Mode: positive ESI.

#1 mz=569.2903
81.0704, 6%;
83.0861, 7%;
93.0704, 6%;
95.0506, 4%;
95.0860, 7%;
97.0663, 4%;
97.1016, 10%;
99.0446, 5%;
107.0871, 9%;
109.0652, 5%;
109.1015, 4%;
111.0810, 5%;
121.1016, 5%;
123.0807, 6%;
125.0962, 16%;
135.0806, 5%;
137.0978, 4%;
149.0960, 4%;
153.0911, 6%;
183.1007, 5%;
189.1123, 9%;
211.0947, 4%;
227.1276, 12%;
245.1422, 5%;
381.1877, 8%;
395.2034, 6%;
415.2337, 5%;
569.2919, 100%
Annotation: Low-mass fragments fit 111.0810 C7H11O+, 109.1015 C8H13+, 109.0652 C7H9O+, 99.0446 C5H7O2+, 97.1016 C7H13+, 95.0860 C7H11+, 93.0704 C7H9+, 83.0861 C6H11+, 81.0704 C6H9+. Eluted at 4.5 min.

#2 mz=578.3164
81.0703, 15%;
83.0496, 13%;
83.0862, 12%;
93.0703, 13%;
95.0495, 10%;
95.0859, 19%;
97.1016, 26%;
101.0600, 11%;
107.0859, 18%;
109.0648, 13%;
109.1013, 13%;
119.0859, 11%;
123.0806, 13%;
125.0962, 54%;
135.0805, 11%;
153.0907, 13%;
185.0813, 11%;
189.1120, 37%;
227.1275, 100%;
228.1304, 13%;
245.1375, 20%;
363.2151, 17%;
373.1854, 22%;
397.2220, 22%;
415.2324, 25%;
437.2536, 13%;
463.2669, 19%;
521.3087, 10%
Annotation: Tentative composition C27H48NO12+. Eluted at 4.5 min.
Peak formulas, by exact mass: m/z 81.0703 C6H9+; m/z 83.0496 C5H7O+; m/z 83.0862 C6H11+; m/z 93.0703 C7H9+; m/z 95.0495 C6H7O+; m/z 95.0859 C7H11+; m/z 97.1016 C7H13+; m/z 101.0600 C5H9O2+; m/z 107.0859 C8H11+; m/z 109.0648 C7H9O+; m/z 109.1013 C8H13+; m/z 119.0859 C9H11+; m/z 153.0907 C9H13O2+; m/z 185.0813 C9H13O4+; m/z 189.1120 C9H17O4+; m/z 227.1275 C12H19O4+; m/z 373.1854 C18H29O8+; m/z 397.2220 C21H33O7+ loss of C6H15NO5; m/z 415.2324 C21H35O8+ loss of C6H13NO4; m/z 437.2536 C24H37O7+ loss of C3H11NO5

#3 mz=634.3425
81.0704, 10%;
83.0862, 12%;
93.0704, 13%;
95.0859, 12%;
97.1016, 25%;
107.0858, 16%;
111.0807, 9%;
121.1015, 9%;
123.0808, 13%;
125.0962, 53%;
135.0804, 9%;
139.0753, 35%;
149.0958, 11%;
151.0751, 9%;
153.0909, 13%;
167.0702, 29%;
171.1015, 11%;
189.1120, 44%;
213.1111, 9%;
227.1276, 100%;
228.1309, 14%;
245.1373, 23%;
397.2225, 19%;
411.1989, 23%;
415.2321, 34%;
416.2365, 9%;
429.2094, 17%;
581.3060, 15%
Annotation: Tentative composition C30H52NO13+. (p = 0.69). Eluted at 4.5 min.
Peak formulas, by exact mass: m/z 81.0704 C6H9+; m/z 83.0862 C6H11+; m/z 93.0704 C7H9+; m/z 95.0859 C7H11+; m/z 97.1016 C7H13+; m/z 107.0858 C8H11+; m/z 111.0807 C7H11O+; m/z 139.0753 C8H11O2+; m/z 151.0751 C9H11O2+; m/z 153.0909 C9H13O2+; m/z 167.0702 C9H11O3+; m/z 171.1015 C9H15O3+; m/z 189.1120 C9H17O4+; m/z 227.1276 C12H19O4+; m/z 397.2225 C21H33O7+; m/z 415.2321 C21H35O8+; m/z 581.3060 C26H47NO13+•

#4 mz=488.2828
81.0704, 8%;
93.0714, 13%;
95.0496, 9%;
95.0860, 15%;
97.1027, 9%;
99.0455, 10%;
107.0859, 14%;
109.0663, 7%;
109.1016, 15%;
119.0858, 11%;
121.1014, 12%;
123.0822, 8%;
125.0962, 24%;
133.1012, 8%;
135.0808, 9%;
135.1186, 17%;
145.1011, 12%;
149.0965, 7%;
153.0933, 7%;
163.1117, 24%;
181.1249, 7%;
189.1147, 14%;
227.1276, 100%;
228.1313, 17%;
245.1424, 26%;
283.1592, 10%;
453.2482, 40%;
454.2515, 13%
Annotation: Low-mass fragments fit 145.1011 C11H13+, 119.0858 C9H11+, 109.1016 C8H13+, 107.0859 C8H11+, 95.0860 C7H11+, 95.0496 C6H7O+, 81.0704 C6H9+. Eluted at 4.5 min.

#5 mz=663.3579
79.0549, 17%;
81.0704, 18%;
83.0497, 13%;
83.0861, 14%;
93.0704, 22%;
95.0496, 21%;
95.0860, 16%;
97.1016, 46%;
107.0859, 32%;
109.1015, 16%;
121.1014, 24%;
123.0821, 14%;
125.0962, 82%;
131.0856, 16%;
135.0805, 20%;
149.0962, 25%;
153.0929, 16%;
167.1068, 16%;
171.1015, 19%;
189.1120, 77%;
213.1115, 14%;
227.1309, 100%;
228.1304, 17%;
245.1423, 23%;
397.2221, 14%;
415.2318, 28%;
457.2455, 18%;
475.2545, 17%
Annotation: Ion C32H55O14+, likely [M+H]+ of C32H54O14; structure open. (p = 0.89). Eluted at 4.5 min.
Peak formulas, by exact mass: m/z 79.0549 C6H7+; m/z 81.0704 C6H9+; m/z 83.0497 C5H7O+; m/z 83.0861 C6H11+; m/z 93.0704 C7H9+; m/z 95.0496 C6H7O+; m/z 95.0860 C7H11+; m/z 97.1016 C7H13+; m/z 107.0859 C8H11+; m/z 109.1015 C8H13+; m/z 131.0856 C10H11+; m/z 167.1068 C10H15O2+; m/z 171.1015 C9H15O3+; m/z 189.1120 C9H17O4+; m/z 213.1115 C11H17O4+; m/z 397.2221 C21H33O7+; m/z 415.2318 C21H35O8+; m/z 457.2455 C23H37O9+; m/z 475.2545 C23H39O10+ loss of C9H16O4

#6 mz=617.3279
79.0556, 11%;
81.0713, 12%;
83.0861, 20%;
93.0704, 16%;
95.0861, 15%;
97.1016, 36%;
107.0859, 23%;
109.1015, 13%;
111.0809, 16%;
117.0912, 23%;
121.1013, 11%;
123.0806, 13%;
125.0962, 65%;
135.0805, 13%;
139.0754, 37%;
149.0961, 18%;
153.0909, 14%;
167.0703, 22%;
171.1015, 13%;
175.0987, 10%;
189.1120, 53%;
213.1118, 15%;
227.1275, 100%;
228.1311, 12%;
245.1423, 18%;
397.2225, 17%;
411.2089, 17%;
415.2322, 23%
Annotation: Tentative composition C32H50NaO10+. This ion alone may not settle the call. (p = 0.60). Eluted at 4.5 min.
Peak formulas, by exact mass: m/z 83.0861 C6H11+; m/z 93.0704 C7H9+; m/z 95.0861 C7H11+; m/z 97.1016 C7H13+; m/z 107.0859 C8H11+; m/z 109.1015 C8H13+; m/z 111.0809 C7H11O+; m/z 117.0912 C6H13O2+; m/z 139.0754 C8H11O2+; m/z 153.0909 C9H13O2+; m/z 167.0703 C9H11O3+; m/z 171.1015 C9H15O3+; m/z 189.1120 C9H17O4+; m/z 213.1118 C11H17O4+; m/z 227.1275 C12H19O4+; m/z 397.2225 C21H33O7+

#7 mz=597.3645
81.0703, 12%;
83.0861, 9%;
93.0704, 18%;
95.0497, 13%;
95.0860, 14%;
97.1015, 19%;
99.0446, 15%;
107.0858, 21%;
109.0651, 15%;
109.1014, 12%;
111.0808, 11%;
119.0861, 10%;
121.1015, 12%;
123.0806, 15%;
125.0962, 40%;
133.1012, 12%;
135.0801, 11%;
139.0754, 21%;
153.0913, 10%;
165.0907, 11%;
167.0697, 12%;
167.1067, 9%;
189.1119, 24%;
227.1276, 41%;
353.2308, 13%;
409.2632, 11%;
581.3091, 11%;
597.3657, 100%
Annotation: Tentative composition C32H53O10+. This ion alone may not settle the call. (p = 0.58). Eluted at 4.5 min.
Peak formulas, by exact mass: m/z 81.0703 C6H9+; m/z 83.0861 C6H11+; m/z 93.0704 C7H9+; m/z 95.0497 C6H7O+; m/z 95.0860 C7H11+; m/z 97.1015 C7H13+; m/z 99.0446 C5H7O2+; m/z 107.0858 C8H11+; m/z 109.0651 C7H9O+; m/z 109.1014 C8H13+; m/z 111.0808 C7H11O+; m/z 119.0861 C9H11+; m/z 139.0754 C8H11O2+; m/z 153.0913 C9H13O2+; m/z 165.0907 C10H13O2+; m/z 167.0697 C9H11O3+; m/z 167.1067 C10H15O2+; m/z 189.1119 C9H17O4+; m/z 227.1276 C12H19O4+; m/z 597.3657 precursor

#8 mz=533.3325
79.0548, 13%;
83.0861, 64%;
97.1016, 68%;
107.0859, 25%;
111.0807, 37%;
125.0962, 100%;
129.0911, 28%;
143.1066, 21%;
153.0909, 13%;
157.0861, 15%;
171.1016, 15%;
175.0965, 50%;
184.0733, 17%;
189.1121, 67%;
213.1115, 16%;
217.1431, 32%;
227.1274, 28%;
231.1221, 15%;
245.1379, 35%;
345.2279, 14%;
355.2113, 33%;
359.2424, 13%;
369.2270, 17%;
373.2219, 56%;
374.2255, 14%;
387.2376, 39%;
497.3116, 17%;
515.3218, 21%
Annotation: Tentative composition C27H49O10+. Eluted at 4.5 min.
Peak formulas, by exact mass: m/z 79.0548 C6H7+; m/z 83.0861 C6H11+; m/z 97.1016 C7H13+; m/z 107.0859 C8H11+; m/z 111.0807 C7H11O+; m/z 129.0911 C7H13O2+; m/z 143.1066 C8H15O2+; m/z 153.0909 C9H13O2+; m/z 157.0861 C8H13O3+; m/z 171.1016 C9H15O3+; m/z 175.0965 C8H15O4+; m/z 184.0733 C9H12O4+•; m/z 189.1121 C9H17O4+; m/z 213.1115 C11H17O4+; m/z 217.1431 C11H21O4+; m/z 227.1274 C12H19O4+; m/z 231.1221 C11H19O5+; m/z 245.1379 C12H21O5+; m/z 345.2279 C18H33O6+ loss of C9H16O4; m/z 355.2113 C19H31O6+ loss of C8H18O4; m/z 359.2424 C19H35O6+ loss of C8H14O4; m/z 369.2270 C20H33O6+ loss of C7H16O4; m/z 373.2219 C19H33O7+ loss of C8H16O3; m/z 387.2376 C20H35O7+ loss of C7H14O3; m/z 497.3116 C27H45O8+ loss of 2 H2O; m/z 515.3218 C27H47O9+ loss of H2O

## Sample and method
Listed for the study as a whole: Homo sapiens, environmental samples
Mass spectrometer: Orbitrap (Q-Exactive)
Study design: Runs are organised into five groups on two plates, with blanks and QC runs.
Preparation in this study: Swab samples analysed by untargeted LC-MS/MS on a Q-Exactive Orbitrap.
Material: swab
